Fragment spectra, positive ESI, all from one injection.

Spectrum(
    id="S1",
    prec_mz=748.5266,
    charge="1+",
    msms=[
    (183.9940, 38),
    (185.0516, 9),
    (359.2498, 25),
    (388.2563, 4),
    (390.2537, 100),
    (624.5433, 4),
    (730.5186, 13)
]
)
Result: Best ion formula, uncertain: C43H75NO7P+. A better scan would help confirm this. (p = 0.63). RT 3218 s.
Peaks:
- m/z 730.5186 C43H73NO6P+ loss of H2O

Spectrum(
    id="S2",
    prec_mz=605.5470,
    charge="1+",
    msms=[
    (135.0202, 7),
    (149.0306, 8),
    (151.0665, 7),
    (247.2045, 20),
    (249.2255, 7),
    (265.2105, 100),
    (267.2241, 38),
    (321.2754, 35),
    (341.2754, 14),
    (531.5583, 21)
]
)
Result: Best ion formula, uncertain: C39H73O4+. RT 3223 s.

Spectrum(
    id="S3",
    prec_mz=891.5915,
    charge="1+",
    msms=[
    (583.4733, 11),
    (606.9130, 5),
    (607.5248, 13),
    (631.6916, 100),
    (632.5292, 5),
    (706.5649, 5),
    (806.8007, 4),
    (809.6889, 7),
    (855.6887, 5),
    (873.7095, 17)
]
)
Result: Best ion formula, uncertain: C47H88O13P+. Another ion of the same compound would help confirm this. Some main peaks are unassigned, so the spectrum may be mixed. RT 3225 s.

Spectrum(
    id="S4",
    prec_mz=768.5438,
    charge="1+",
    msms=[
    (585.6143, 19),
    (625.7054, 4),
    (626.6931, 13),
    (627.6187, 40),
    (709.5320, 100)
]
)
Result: Best ion formula, uncertain: C41H80NNaO8P+. A better scan would help confirm this. RT 3236 s.

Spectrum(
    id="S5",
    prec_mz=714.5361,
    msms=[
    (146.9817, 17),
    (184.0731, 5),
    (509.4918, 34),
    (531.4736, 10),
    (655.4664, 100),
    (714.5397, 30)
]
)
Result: Probably PC O-30:0, C38H78NO7P, as [M+Na]+. (p = 0.89). RT 3244 s.
Peaks:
- m/z 146.9817 C2H5NaO4P+
- m/z 509.4918 C33H65O3+
- m/z 531.4736 C33H64NaO3+
- m/z 655.4664 C35H69NaO7P+ loss of C3H9N
- m/z 714.5397 C38H78NNaO7P+ (precursor)

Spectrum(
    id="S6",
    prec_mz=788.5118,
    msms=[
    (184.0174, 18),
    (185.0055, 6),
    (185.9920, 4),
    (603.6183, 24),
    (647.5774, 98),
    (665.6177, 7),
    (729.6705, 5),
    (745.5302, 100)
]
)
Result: Best ion formula, uncertain: C43H76NNaO8P+. A better scan would help confirm this. Some main peaks are unassigned, so the spectrum may be mixed. RT 3251 s.

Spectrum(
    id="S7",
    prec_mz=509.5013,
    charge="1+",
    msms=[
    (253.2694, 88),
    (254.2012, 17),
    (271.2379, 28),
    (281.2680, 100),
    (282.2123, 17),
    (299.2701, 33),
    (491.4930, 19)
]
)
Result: The ion is C32H65N2O2+. A better scan would help confirm this. Some main peaks are unassigned, so the spectrum may be mixed. RT 3257 s.

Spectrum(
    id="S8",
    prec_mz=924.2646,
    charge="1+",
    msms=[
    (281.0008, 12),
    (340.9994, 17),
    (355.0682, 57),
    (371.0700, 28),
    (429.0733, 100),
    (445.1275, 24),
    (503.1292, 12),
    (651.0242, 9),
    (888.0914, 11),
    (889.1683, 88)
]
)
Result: Likely siloxane background ion. A better scan would help confirm this. (p = 0.93). RT 3263 s.

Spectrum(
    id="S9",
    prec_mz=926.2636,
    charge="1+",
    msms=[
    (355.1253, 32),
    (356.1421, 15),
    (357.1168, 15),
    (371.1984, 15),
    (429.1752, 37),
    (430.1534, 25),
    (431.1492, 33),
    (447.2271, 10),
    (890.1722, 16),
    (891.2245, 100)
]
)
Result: Likely siloxane background ion. A better scan would help confirm this. (p = 0.93). RT 3263 s.

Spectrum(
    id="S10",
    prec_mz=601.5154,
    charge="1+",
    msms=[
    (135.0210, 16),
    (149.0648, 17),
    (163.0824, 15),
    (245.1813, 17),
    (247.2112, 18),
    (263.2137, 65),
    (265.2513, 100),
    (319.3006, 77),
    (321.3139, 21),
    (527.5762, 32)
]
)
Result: Best ion formula, uncertain: C39H69O4+. RT 3264 s.

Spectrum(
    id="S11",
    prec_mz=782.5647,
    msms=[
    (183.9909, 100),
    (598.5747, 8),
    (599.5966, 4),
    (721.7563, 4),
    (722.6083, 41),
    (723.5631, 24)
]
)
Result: Best ion formula, uncertain: C44H81NO8P+. A better scan would help confirm this. (p = 0.87). RT 3265 s.
Peaks:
- m/z 183.9909 C7H5O4P+•
- m/z 598.5747 C37H76NO4+

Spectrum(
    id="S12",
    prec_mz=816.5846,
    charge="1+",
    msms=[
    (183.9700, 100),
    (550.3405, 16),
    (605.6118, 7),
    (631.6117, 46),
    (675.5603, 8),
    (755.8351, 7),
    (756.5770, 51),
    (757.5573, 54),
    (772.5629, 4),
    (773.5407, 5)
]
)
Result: The ion is C46H84NNaO7P+. Another ion of the same compound would help confirm this. RT 3267 s.

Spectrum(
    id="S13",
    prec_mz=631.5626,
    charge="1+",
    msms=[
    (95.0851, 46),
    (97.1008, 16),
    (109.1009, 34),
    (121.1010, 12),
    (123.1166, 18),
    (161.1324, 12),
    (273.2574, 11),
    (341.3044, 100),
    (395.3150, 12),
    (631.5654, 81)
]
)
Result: C41H75O4+; most likely C41H76O5 as [M+H-H2O]+. No structure assigned. (p = 0.91). RT 3270 s.
Peaks:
- m/z 95.0851 C7H11+
- m/z 97.1008 C7H13+
- m/z 109.1009 C8H13+
- m/z 121.1010 C9H13+
- m/z 123.1166 C9H15+
- m/z 161.1324 C12H17+
- m/z 273.2574 C20H33+
- m/z 341.3044 C21H41O3+
- m/z 395.3150 C24H43O4+
- m/z 631.5654 C41H75O4+ (precursor)

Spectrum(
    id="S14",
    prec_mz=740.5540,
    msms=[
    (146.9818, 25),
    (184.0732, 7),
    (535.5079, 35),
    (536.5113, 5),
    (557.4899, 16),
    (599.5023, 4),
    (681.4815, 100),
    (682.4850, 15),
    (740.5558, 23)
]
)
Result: Tentatively the lipid PC O-32:1 (C40H80NO7P, [M+Na]+). (p = 0.54). RT 3271 s.
Peaks:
- m/z 146.9818 C2H5NaO4P+
- m/z 535.5079 C35H67O3+
- m/z 681.4815 C37H71NaO7P+ loss of C3H9N
- m/z 740.5558 C40H80NNaO7P+ (precursor)

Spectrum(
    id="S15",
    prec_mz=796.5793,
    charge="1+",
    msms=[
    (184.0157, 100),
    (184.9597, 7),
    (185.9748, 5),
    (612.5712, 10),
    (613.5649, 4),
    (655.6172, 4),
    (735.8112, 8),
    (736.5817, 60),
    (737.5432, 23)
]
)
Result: Best ion formula, uncertain: C45H83NO8P+. RT 3272 s.
Peaks:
- m/z 184.0157 C7H7NO3P+
- m/z 612.5712 C41H74NO2+

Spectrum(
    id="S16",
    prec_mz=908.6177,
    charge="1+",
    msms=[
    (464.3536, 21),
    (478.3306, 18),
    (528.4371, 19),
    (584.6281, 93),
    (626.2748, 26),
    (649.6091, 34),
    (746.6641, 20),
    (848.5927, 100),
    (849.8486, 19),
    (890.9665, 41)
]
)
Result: Best ion formula, uncertain: C47H91NO13P+. A better scan would help confirm this. RT 3278 s.

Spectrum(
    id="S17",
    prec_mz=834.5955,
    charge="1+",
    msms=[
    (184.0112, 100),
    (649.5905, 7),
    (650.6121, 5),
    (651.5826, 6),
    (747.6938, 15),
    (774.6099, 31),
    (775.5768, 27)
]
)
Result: Best ion formula, uncertain: C48H85NO8P+. A better scan would help confirm this. Some main peaks are unassigned, so the spectrum may be mixed. RT 3280 s.

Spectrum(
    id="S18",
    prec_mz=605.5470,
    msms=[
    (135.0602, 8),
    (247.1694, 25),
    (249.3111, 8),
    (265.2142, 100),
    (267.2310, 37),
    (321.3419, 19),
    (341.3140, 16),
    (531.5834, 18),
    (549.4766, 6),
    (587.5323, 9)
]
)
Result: Best ion formula, uncertain: C39H73O4+. RT 3291 s.

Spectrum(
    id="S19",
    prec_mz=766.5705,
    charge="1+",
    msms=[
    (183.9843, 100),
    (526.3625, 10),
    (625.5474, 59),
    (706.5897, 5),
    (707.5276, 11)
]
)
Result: Best ion formula, uncertain: C44H81NO7P+. A better scan would help confirm this. Some main peaks are unassigned, so the spectrum may be mixed. RT 3292 s.

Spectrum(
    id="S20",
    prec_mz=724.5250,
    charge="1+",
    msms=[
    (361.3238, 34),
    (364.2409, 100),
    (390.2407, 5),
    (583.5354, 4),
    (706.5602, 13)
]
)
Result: Best ion formula, uncertain: C41H75NO7P+. A better scan would help confirm this. (p = 0.73). RT 3301 s.

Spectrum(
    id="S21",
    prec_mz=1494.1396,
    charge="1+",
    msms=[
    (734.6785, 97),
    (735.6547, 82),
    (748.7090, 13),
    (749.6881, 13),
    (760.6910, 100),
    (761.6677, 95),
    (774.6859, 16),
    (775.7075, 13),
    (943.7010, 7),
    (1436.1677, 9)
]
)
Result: Best ion formula, uncertain: C80H164N2NaO16P2+. Another ion of the same compound would help confirm this. Some main peaks are unassigned, so the spectrum may be mixed. RT 3305 s.

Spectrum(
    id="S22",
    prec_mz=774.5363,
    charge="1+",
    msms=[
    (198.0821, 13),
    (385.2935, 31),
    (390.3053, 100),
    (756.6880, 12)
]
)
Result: Best ion formula, uncertain: C45H77NO7P+. A better scan would help confirm this. (p = 0.67). RT 3319 s.

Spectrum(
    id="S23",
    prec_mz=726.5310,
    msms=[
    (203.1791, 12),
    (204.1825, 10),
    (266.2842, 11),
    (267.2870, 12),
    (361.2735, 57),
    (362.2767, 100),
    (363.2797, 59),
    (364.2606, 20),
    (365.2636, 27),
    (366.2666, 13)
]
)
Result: Best ion formula, uncertain: C41H75NO7P+. What was isolated is the M+2 isotope of that ion. (p = 0.77). RT 3323 s.

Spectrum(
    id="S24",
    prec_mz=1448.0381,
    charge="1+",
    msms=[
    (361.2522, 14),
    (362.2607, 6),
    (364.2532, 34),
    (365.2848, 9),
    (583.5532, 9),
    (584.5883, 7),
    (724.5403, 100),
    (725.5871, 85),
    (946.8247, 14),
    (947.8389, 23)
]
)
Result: The ion is C82H149N2O14P2+. Another ion of the same compound would help confirm this. Some main peaks are unassigned, so the spectrum may be mixed. RT 3326 s.

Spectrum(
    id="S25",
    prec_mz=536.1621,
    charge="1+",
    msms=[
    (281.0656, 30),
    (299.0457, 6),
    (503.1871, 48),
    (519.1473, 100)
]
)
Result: Likely siloxane background ion. A better scan would help confirm this. (p = 0.93). RT 3332 s.

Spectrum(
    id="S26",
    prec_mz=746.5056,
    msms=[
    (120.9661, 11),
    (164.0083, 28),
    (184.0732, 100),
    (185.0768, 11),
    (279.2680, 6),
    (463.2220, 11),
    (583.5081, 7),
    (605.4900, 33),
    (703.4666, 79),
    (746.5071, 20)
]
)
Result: Best ion formula, uncertain: C41H74NNaO7P+. A better scan would help confirm this. (p = 0.71). RT 3332 s.
Peaks:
- m/z 164.0083 C2H8NNaO4P+
- m/z 279.2680 C19H35O+
- m/z 463.2220 C23H37NaO6P+
- m/z 583.5081 C39H67O3+
- m/z 703.4666 C39H69NaO7P+ loss of C2H5N
- m/z 746.5071 C41H74NNaO7P+ (precursor)

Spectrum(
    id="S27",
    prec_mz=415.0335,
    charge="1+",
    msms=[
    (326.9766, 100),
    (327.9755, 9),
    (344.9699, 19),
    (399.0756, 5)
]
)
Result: Likely inorganic or metal-containing ion. A better scan would help confirm this. (p = 0.77). RT 3337 s.

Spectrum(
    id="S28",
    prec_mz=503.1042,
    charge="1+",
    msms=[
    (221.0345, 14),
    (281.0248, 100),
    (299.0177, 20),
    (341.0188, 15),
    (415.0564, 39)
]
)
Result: Likely siloxane background ion. A better scan would help confirm this. (p = 0.93). RT 3339 s.

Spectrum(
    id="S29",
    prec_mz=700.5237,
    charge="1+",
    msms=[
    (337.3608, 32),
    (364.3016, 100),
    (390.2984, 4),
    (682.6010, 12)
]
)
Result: The ion is C39H75NO7P+. A better scan would help confirm this. RT 3341 s.

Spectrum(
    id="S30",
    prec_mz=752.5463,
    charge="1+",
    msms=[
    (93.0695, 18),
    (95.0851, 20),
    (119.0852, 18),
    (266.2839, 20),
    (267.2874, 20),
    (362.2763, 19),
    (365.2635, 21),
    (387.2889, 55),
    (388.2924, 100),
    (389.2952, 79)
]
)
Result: Low-mass fragments fit 119.0852 C9H11+, 95.0851 C7H11+, 93.0695 C7H9+. RT 3342 s.

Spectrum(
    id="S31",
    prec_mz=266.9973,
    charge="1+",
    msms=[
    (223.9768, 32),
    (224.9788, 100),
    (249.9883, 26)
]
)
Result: Likely inorganic or metal-containing ion. A better scan would help confirm this. (p = 0.78). RT 3343 s.

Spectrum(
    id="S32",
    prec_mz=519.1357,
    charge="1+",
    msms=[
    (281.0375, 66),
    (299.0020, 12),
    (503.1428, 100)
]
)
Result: Likely siloxane background ion. A better scan would help confirm this. (p = 0.93). RT 3346 s.

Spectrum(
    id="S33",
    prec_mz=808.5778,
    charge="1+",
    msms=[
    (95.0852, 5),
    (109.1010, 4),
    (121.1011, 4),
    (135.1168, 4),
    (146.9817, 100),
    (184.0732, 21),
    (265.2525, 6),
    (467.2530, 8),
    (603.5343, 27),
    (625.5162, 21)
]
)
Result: Tentatively the lipid PC 36:2 (C44H84NO8P, [M+Na]+). A better scan would help confirm this. (p = 0.66). RT 3349 s.
Peaks:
- m/z 95.0852 C7H11+
- m/z 146.9817 C2H5NaO4P+
- m/z 265.2525 C18H33O+
- m/z 467.2530 C23H41NaO6P+
- m/z 603.5343 C39H71O4+

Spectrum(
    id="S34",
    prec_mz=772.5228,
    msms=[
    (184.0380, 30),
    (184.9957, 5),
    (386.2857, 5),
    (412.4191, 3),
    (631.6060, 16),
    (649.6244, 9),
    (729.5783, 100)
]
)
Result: Best ion formula, uncertain: C43H76NNaO7P+. A better scan would help confirm this. Some main peaks are unassigned, so the spectrum may be mixed. RT 3352 s.

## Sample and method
Source: Homo sapiens
Acquired on: LTQ Orbitrap Velos
Material: Calu-3 2B4 cells
Method: lipidomics, positive mode
Time: 7 hours
Treatment: MERS-CoV delta35 mutant infection
Title: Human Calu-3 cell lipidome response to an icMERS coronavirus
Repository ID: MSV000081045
